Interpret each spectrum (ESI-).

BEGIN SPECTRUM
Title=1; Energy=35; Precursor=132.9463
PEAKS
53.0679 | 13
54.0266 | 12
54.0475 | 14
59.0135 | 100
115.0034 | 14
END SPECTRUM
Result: No formula scored well. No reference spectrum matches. RT 14.2 min.

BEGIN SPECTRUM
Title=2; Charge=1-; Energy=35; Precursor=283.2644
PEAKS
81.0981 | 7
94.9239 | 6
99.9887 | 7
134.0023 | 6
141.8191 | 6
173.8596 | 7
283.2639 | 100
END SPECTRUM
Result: Best ion formula, uncertain: C18H35O2-. RT 14.2 min.

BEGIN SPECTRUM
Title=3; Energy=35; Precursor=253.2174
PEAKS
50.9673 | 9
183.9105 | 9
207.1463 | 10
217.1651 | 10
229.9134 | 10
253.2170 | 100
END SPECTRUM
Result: Best ion formula, uncertain: C16H29O2-. RT 14.1 min.

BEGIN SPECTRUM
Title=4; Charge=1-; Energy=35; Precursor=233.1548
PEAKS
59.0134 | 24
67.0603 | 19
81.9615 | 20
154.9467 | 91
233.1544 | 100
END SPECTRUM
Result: Best ion formula, uncertain: C15H21O2-. This scan alone may not settle the call. Some main peaks are unassigned, so the spectrum may be mixed. RT 14.2 min.

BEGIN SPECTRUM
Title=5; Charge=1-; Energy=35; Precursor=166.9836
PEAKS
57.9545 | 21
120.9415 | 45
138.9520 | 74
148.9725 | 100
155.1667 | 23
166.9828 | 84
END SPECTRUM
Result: Reads as inorganic or metal-containing ion. Estimated probability 0.65. RT 14.2 min.

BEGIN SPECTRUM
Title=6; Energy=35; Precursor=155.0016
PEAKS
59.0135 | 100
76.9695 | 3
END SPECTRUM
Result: Best ion formula, uncertain: C3H7O5S-. The call may need more than this one scan. Estimated probability 0.79. RT 14.2 min.
Ranked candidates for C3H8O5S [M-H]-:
- 45% LLQ, O=S(=O)(O)CC(O)CO
- 3% 2,2-dihydroxypropane-1-sulfonic acid, CC(O)(O)CS(=O)(=O)O
- 52% other
Peak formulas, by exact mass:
- 59.0135 C2H3O2-

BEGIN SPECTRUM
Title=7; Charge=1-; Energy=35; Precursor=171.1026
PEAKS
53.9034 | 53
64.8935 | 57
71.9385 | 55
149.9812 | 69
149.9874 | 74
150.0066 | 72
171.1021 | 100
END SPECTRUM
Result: Best ion formula, uncertain: C9H15O3-. Some main peaks are unassigned, so the spectrum may be mixed. RT 14.2 min.

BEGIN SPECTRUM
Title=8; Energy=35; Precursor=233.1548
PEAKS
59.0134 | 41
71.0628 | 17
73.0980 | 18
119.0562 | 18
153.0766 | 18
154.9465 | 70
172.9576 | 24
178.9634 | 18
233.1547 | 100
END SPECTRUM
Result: Best ion formula, uncertain: C15H21O2-. This scan alone may not settle the call. Some main peaks are unassigned, so the spectrum may be mixed. RT 14.2 min.

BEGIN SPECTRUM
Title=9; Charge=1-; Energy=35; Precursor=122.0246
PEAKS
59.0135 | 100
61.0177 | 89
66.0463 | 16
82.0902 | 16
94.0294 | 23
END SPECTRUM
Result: Best ion formula, uncertain: C6H4NO2-. RT 14.2 min.

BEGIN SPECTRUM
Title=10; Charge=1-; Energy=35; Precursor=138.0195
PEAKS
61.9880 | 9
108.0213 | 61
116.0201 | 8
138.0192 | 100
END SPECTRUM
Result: The ion is C6H4NO3-. RT 14.2 min.

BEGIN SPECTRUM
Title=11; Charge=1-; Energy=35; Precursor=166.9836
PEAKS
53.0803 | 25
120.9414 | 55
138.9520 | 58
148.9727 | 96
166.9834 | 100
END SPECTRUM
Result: Reads as inorganic or metal-containing ion. Estimated probability 0.65. RT 14.1 min.

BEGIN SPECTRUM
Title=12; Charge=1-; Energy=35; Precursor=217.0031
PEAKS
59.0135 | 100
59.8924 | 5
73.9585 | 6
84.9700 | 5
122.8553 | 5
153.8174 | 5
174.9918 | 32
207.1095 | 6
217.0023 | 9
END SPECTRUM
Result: Neutral losses: C2H2O to 174.9918. No formula scored well. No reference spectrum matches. RT 14.2 min.

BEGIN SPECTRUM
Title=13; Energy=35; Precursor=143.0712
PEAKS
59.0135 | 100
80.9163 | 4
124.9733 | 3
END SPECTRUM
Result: Ion C7H11O3-, likely [M-H]- of C7H12O3; structure open. Estimated probability 0.76. The spectrum may be mixed. RT 14.1 min.
Peak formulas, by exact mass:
- 59.0135 C2H3O2-

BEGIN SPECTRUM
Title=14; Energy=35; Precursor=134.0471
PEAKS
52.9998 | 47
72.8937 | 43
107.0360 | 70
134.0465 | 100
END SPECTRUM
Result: Best ion formula, uncertain: C5H4N5-. RT 14.2 min.

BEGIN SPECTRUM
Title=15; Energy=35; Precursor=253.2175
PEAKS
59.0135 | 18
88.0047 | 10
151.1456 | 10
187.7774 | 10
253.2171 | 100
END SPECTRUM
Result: Best ion formula, uncertain: C16H29O2-. This scan alone may not settle the call. RT 14.2 min.

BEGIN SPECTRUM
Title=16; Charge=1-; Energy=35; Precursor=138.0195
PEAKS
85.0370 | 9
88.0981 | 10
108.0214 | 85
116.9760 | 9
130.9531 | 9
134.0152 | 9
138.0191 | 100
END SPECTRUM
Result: Ion C6H4NO3-, likely [M-H]- of C6H5NO3; structure open. RT 14.3 min.

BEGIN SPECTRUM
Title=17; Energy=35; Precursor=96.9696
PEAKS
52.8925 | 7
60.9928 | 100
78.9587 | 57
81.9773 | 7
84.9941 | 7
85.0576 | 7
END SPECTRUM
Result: Ion CH2ClO3-, likely [M-H]- of CH3ClO3; structure open. This scan alone may not settle the call. Estimated probability 0.79. RT 14.3 min.
Ranked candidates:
- 28% chloromethanetriol, OC(O)(O)Cl as [M-H]-
- 4% Carbonic acid, O=C(O)O as [M+Cl]-
- 68% other
Peak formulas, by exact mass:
- 60.9928 CHO3-
- 78.9587 CClO2-

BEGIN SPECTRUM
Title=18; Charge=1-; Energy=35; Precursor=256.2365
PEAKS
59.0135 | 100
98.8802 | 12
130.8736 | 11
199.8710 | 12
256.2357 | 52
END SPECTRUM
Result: Ion C16H31O2-, likely [M-H]- of C16H32O2; structure open. What was isolated is the M+1 isotope of that ion. Estimated probability 0.85. RT 14.2 min.

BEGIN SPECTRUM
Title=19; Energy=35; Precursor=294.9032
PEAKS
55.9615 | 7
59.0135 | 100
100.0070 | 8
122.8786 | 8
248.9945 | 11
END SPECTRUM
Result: Reads as salt cluster ion (C4H6O8ClK2-). This scan alone may not settle the call. Estimated probability 0.93. RT 14.2 min.

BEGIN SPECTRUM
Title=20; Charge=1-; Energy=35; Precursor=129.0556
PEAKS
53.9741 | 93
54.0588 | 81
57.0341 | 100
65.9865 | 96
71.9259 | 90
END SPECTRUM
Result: Best ion formula, uncertain: C6H9O3-. This scan alone may not settle the call. Some main peaks are unassigned, so the spectrum may be mixed. RT 14.2 min.

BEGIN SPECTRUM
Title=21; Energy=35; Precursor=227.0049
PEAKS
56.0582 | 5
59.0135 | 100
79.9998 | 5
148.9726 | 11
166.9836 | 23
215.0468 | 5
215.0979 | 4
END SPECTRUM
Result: Neutral losses: C2H4O2 to 166.9836. Tentative formulas, best first: C6H11O5S2-, score 0.38. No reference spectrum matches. RT 14.2 min.

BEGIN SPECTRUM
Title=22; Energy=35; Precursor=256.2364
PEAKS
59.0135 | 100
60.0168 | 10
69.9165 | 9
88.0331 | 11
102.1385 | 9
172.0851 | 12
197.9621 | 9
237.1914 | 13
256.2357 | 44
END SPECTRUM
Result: The ion is C16H31O2-. What was isolated is the M+1 isotope of that ion. Estimated probability 0.98. RT 14.2 min.

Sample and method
Sample origin: Vibrio cholerae
Mass spectrometer: Thermo Fusion Orbitrap
Method: hilic neg
Material: bacterial cells
Strain: N16961 background
Sample: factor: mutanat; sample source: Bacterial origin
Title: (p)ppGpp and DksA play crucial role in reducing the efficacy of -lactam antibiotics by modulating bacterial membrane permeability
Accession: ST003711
